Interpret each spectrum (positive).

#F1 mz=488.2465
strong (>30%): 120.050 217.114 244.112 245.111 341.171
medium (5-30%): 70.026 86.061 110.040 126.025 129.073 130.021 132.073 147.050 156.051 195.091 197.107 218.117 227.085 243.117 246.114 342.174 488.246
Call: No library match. No confident formula. Small ions: 86.061 C4H8NO+. Eluted at 148 s.

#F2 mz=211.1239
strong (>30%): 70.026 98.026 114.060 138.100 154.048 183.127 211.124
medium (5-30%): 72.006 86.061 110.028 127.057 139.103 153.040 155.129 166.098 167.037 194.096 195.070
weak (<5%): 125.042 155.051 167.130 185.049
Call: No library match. No confident formula. Precursor loses NH3 to 194.096. Eluted at 164 s.

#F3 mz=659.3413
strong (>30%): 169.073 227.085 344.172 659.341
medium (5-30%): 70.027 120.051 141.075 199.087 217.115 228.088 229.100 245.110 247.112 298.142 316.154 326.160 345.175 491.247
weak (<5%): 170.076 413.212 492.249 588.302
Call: Best ion formula, uncertain: C32H47N6O9+. The call may need more than this one scan. Estimated probability 0.72. Eluted at 180 s.
Chance of each structure for C32H46N6O9 [M+H]+: CC(N)C(=O)N1CCCC1C(=O)NC(Cc1ccccc1)C(=O)N1CCCC1C(=O)NC(CCC(=O)O)C(=O)NC(C(=O)O)C(C)C (in silico) (0.15); none of these (0.85)

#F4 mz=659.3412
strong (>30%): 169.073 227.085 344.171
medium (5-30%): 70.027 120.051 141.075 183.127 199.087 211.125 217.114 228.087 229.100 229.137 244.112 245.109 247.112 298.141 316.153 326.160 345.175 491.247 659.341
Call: Best ion formula, uncertain: C32H47N6O9+. The call may need more than this one scan. Estimated probability 0.77. Eluted at 182 s.
Chance of each structure for C32H46N6O9 [M+H]+: CC(N)C(=O)N1CCCC1C(=O)NC(Cc1ccccc1)C(=O)N1CCCC1C(=O)NC(CCC(=O)O)C(=O)NC(C(=O)O)C(C)C (in silico) (0.17); none of these (0.83)

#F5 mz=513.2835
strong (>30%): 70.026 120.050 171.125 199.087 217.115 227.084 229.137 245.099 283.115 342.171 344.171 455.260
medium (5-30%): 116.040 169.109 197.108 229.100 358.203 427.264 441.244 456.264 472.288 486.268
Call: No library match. No confident formula. Eluted at 198 s.

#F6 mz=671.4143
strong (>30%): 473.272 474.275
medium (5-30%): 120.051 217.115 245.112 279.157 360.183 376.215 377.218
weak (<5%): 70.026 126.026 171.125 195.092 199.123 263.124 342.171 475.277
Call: Best ion formula, uncertain: C35H55N6O7+. The call may need more than this one scan. Estimated probability 0.57. Eluted at 202 s.

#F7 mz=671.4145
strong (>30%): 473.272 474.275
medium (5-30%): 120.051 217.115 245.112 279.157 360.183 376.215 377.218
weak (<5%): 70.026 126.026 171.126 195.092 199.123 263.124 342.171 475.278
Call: Best ion formula, uncertain: C35H55N6O7+. The call may need more than this one scan. Estimated probability 0.54. Eluted at 204 s.

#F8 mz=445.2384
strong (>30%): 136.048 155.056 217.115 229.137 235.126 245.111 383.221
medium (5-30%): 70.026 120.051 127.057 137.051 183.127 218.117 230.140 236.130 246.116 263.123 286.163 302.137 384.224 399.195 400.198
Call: Reads as magnesium adduct ion (MgC17H38N2O8Na+). Estimated probability 0.53. Eluted at 204 s.

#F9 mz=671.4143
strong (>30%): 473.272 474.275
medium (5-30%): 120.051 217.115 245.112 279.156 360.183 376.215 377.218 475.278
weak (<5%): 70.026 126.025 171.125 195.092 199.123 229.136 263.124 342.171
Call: Best ion formula, uncertain: C35H55N6O7+. The call may need more than this one scan. Estimated probability 0.54. Eluted at 205 s.

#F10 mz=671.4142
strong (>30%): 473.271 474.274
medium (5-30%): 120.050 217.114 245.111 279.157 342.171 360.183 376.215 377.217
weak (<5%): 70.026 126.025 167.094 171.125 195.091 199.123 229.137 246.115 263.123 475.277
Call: Best ion formula, uncertain: C35H55N6O7+. The call may need more than this one scan. Estimated probability 0.55. Eluted at 207 s.

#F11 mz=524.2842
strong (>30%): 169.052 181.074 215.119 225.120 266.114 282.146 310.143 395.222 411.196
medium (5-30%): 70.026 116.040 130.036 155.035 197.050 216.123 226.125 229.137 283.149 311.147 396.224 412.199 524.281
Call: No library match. No confident formula. Eluted at 210 s.

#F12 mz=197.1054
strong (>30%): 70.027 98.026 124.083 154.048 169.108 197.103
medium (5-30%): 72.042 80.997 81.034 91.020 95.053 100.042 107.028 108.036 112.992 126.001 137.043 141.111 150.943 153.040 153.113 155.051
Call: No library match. No confident formula. Eluted at 244 s.

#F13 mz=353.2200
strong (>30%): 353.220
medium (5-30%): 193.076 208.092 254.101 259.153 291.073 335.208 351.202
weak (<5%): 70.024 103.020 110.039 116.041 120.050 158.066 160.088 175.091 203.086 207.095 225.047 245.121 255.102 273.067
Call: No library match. No confident formula. Precursor loses H2O to 335.208. Eluted at 246 s.

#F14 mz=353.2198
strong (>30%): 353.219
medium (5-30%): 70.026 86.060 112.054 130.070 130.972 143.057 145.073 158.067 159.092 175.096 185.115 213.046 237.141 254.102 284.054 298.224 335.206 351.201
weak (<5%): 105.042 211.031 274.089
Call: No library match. No confident formula. Small ions: 159.092 C10H11N2+, 86.060 C4H8NO+. Possible markers: 159.092 (tryptophan immonium). Eluted at 248 s.

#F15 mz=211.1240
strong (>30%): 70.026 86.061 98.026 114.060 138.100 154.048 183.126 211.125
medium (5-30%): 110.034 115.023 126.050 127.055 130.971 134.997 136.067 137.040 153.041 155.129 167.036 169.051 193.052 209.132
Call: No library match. No confident formula. Small ions: 127.055 C10H7+. Eluted at 249 s.

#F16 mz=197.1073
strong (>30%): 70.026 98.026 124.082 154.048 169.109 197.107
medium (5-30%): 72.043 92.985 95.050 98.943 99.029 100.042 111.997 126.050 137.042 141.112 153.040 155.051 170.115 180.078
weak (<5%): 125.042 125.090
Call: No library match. No confident formula. Eluted at 255 s.

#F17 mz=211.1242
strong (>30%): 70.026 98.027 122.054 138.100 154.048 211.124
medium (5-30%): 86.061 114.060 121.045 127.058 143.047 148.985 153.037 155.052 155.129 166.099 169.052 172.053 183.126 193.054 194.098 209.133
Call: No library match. No confident formula. Precursor loses NH3 to 194.098. Eluted at 257 s.

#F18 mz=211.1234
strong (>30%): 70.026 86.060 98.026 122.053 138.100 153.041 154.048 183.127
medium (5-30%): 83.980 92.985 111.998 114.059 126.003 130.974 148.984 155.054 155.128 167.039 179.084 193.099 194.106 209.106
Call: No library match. No confident formula. Eluted at 258 s.

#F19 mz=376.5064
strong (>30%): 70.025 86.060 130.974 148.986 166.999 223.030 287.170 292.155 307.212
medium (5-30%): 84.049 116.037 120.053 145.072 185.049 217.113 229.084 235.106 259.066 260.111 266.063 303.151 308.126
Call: Likely inorganic or metal-containing ion. A better scan would help confirm this. Estimated probability 0.77. Eluted at 260 s.

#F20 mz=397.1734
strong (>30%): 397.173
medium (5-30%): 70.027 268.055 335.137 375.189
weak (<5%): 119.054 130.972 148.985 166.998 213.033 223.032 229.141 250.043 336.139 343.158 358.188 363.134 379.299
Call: Best ion formula, uncertain: C20H26N2NaO5+. A better scan would help confirm this. Estimated probability 0.75. Eluted at 276 s.

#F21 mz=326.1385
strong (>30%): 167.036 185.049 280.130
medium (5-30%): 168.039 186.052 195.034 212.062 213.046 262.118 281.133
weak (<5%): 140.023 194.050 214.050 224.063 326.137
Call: C19H20NO4+; most likely C19H19NO4 as [M+H]+. No structure assigned. Eluted at 278 s.

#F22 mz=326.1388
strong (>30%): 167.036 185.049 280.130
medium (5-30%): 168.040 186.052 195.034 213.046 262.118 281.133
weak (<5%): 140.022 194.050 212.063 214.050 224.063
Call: C19H20NO4+; most likely C19H19NO4 as [M+H]+. No structure assigned. Eluted at 279 s.

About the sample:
Source given for the study: Skin microbe isolates
Instrument: impact HD
Run details: extract: SPE HLB, 100% MeOH elution; material: culture extract of skin isolate; medium: TSB; setting: human skin isolate
Study: Human Skin Microbiome Isolates
